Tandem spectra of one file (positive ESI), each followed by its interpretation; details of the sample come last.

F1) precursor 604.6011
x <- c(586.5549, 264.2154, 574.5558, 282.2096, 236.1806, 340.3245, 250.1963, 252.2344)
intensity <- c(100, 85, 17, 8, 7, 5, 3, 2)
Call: Ion formula C40H78NO2+; adduct and structure open. This scan alone may not settle the call. Some main peaks are unassigned, so the spectrum may be mixed. Retention time: 1469 s.

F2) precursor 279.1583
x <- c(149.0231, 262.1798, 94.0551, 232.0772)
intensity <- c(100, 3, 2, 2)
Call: Ion C16H23O4+, likely [M+H]+ of C16H22O4; structure open. Likely class: Benzene and substituted derivatives. Retention time: 1485 s.
Chance of each structure for C16H22O4 [M+H]+: Diisobutyl phthalate, CC(C)COC(=O)c1ccccc1C(=O)OCC(C)C 29%; Dibutyl phthalate, CCCCOC(=O)c1ccccc1C(=O)OCCCC 7%; Octyl hydrogen phthalate, CCCCCCCCOC(=O)c1ccccc1C(=O)O 6%; MEHP, CCCCC(CC)COC(=O)c1ccccc1C(=O)O 5%; other 53%
Fragment ions: 149.0231 C8H5O3+

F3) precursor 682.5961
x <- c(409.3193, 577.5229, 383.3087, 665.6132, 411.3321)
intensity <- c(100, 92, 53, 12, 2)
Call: Ion formula C41H80NO6+; adduct and structure open. This scan alone may not settle the call. Retention time: 1485 s.
Fragment ions: 577.5229 C40H67NO+•; 409.3193 C24H43NO4+•

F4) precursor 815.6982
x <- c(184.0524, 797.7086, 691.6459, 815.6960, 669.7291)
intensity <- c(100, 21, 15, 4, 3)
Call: Tentatively the lipid SM 42:1;O2 (C47H95N2O6P, [M+H]+). Retention time: 1444 s.
Fragment ions: 815.6960 C47H96N2O6P+ (precursor); 691.6459 C40H88N2O4P+

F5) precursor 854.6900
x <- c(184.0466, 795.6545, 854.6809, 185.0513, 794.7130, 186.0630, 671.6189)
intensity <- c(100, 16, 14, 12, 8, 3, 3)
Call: Tentative composition C50H95NO7P+. What was isolated is the M+2 isotope of that ion. Retention time: 1445 s.

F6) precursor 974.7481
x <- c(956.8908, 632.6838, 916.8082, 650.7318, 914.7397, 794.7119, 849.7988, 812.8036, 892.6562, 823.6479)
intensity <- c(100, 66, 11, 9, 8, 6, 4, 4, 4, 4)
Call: Ion formula C54H104NO13+; adduct and structure open. This scan alone may not settle the call. Some main peaks are unassigned, so the spectrum may be mixed. Retention time: 1443 s.

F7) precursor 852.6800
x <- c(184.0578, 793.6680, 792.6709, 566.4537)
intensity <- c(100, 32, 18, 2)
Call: Tentative composition C50H95NO7P+. This scan alone may not settle the call. Retention time: 1452 s.

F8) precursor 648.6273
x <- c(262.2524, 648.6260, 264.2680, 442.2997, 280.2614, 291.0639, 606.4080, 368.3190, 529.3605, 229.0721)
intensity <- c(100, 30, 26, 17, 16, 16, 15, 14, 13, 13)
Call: Probably Cer 42:2;O2, C42H81NO3, as [M+H]+. Retention time: 1476 s.

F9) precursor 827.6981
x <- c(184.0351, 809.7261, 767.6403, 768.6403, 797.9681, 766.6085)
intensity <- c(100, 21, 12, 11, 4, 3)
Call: Tentative composition C48H96N2O6P+. Retention time: 1430 s.

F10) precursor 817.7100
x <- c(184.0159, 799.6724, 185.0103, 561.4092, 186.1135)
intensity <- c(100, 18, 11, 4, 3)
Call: Ion C47H98N2O6P+, likely [M+H]+ of C47H97N2O6P; structure open. Likely class: Sphingolipids. This scan alone may not settle the call. Retention time: 1474 s.
Fragment ions: 184.0159 C7H7NO3P+

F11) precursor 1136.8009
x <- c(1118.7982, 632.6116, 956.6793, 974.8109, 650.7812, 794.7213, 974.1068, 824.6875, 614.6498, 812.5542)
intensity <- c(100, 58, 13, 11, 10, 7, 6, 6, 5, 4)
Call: Tentative composition C60H114NO18+. This scan alone may not settle the call. Retention time: 1426 s.

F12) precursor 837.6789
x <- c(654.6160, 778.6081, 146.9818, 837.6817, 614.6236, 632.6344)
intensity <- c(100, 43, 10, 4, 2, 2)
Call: Probably SM 42:1;O2, C47H95N2O6P, as [M+Na]+. Retention time: 1456 s.
Fragment ions: 837.6817 C47H95N2NaO6P+ (precursor); 778.6081 C44H86NNaO6P+; 146.9818 C2H5NaO4P+

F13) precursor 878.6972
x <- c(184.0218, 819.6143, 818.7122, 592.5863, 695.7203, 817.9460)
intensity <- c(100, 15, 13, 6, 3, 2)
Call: Tentative composition C52H97NO7P+. This scan alone may not settle the call. Some main peaks are unassigned, so the spectrum may be mixed. Retention time: 1447 s.

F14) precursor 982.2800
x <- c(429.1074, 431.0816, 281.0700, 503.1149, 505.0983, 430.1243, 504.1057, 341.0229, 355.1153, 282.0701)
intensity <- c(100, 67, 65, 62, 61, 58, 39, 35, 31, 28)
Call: Tentative composition C43H52NO25+. Retention time: 1480 s.
Fragment ions: 505.0983 C23H21O13+; 431.0816 C17H19O13+; 430.1243 C22H22O9+•; 429.1074 C11H25O17+

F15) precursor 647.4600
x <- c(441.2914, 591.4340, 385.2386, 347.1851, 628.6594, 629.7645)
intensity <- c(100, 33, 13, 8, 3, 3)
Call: Ion C42H64O3P+, likely [M+H]+ of C42H63O3P; structure open. This scan alone may not settle the call. Retention time: 1482 s.
Chance of each structure for C42H63O3P [M+H]+: Irgafos 168, CC(C)(C)c1ccc(OP(Oc2ccc(C(C)(C)C)cc2C(C)(C)C)Oc2ccc(C(C)(C)C)cc2C(C)(C)C)c(C(C)(C)C)c1 44%; tris(2,4-dibutylphenyl) phosphite, CCCCc1ccc(OP(Oc2ccc(CCCC)cc2CCCC)Oc2ccc(CCCC)cc2CCCC)c(CCCC)c1 4%; tris(2,5-dibutylphenyl) phosphite, CCCCc1ccc(CCCC)c(OP(Oc2cc(CCCC)ccc2CCCC)Oc2cc(CCCC)ccc2CCCC)c1 4%; other 48%

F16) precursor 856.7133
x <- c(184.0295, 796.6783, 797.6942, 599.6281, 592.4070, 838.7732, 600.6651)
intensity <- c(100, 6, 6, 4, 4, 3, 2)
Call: Tentative composition C50H99NO7P+. This scan alone may not settle the call. Retention time: 1493 s.

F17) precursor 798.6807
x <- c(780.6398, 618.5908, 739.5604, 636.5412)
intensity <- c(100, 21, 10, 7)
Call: Ion formula C47H92NO8+; adduct and structure open. This scan alone may not settle the call. Retention time: 1440 s.

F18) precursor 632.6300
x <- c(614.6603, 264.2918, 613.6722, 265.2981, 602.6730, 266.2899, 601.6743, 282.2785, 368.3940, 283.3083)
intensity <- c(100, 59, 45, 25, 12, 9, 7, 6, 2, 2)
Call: Ion formula C42H82NO2+; adduct and structure open. This scan alone may not settle the call. Some main peaks are unassigned, so the spectrum may be mixed. Retention time: 1468 s.

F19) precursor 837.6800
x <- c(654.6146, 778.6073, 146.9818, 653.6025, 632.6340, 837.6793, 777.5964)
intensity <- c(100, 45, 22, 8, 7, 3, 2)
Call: Probably SM 42:1;O2, C47H95N2O6P, as [M+Na]+. Retention time: 1418 s.
Fragment ions: 837.6793 C47H95N2NaO6P+ (precursor); 778.6073 C44H86NNaO6P+; 654.6146 C42H81NNaO2+; 632.6340 C42H82NO2+; 146.9818 C2H5NaO4P+

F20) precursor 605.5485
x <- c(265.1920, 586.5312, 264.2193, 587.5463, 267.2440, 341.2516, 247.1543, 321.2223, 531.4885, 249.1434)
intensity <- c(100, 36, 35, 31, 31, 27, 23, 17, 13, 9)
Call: Ion formula C39H73O4+; adduct and structure open. This scan alone may not settle the call. Retention time: 1459 s.

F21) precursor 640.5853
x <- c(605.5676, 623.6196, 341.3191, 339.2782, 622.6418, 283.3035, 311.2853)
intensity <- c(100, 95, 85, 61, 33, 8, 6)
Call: Tentative composition C39H78NO5+. Some main peaks are unassigned, so the spectrum may be mixed. Retention time: 1459 s.

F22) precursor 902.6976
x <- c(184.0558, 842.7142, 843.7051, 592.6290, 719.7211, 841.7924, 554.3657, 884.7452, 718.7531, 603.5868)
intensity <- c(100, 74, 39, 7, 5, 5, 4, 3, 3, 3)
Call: Tentative composition C54H97NO7P+. This scan alone may not settle the call. Retention time: 1423 s.

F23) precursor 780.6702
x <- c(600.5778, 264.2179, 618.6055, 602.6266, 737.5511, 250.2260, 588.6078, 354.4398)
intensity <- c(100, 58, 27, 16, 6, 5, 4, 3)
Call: Ion formula C47H90NO7+; adduct and structure open. This scan alone may not settle the call. Retention time: 1442 s.

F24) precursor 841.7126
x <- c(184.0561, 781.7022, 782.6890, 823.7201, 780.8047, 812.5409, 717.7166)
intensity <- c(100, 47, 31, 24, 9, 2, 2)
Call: Tentative composition C49H98N2O6P+. This scan alone may not settle the call. Some main peaks are unassigned, so the spectrum may be mixed. Retention time: 1461 s.

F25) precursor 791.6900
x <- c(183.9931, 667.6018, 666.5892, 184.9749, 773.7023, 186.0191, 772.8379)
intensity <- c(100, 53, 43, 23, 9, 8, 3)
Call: Tentative composition C45H94N2O6P+. What was isolated is the M+2 isotope of that ion. Retention time: 1423 s.

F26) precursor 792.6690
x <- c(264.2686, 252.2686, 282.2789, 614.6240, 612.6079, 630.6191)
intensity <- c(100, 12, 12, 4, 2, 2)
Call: Probably HexCer 42:2;O2, C48H91NO8, as [M+H-H2O]+. Retention time: 1412 s.
Fragment ions: 614.6240 C42H80NO+; 282.2789 C18H36NO+; 264.2686 C18H34N+; 252.2686 C17H34N+

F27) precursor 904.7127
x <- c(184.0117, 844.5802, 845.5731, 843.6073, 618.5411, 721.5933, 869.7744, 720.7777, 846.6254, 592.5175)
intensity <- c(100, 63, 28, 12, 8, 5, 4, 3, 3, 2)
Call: Tentative composition C54H99NO7P+. This scan alone may not settle the call. Retention time: 1445 s.

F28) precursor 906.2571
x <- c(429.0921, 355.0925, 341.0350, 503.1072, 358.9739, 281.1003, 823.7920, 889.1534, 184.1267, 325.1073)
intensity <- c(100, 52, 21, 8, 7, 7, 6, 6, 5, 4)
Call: Reads as siloxane background ion. This scan alone may not settle the call. Retention time: 1450 s.

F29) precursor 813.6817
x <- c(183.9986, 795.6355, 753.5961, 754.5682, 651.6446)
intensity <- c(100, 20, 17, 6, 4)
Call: Tentative composition C47H94N2O6P+. This scan alone may not settle the call. Retention time: 1428 s.

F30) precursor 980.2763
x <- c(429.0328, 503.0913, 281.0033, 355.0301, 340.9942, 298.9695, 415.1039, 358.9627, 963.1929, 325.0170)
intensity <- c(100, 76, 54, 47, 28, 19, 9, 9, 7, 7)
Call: Reads as siloxane background ion. This scan alone may not settle the call. Retention time: 1480 s.

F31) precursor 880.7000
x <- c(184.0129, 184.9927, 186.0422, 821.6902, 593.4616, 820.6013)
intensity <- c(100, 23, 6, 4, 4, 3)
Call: Tentative composition C52H97NO7P+. What was isolated is the M+2 isotope of that ion. Retention time: 1440 s.

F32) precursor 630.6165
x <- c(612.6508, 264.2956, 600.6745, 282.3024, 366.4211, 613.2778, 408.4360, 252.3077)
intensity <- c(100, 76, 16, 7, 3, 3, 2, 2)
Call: Ion formula C42H80NO2+; adduct and structure open. This scan alone may not settle the call. Some main peaks are unassigned, so the spectrum may be mixed. Retention time: 1466 s.

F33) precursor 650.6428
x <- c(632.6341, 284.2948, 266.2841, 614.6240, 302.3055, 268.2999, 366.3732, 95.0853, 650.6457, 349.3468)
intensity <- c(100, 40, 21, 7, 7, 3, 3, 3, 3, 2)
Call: Tentatively the lipid Cer 42:1;O2 (C42H83NO3, [M+H]+). Retention time: 1484 s.
Fragment ions: 650.6457 C42H84NO3+ (precursor); 632.6341 C42H82NO2+; 614.6240 C42H80NO+; 302.3055 C18H40NO2+; 284.2948 C18H38NO+; 266.2841 C18H36N+

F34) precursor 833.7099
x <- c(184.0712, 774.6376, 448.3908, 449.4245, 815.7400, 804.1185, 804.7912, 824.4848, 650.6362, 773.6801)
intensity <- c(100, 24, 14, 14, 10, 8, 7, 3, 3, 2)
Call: Tentative composition C47H98N2O7P+. Retention time: 1426 s.

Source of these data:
MS platform: LTQ Velos ETD
Run type: pooled QC
Method: LC-MS/MS lipidomics, positive mode
Dataset: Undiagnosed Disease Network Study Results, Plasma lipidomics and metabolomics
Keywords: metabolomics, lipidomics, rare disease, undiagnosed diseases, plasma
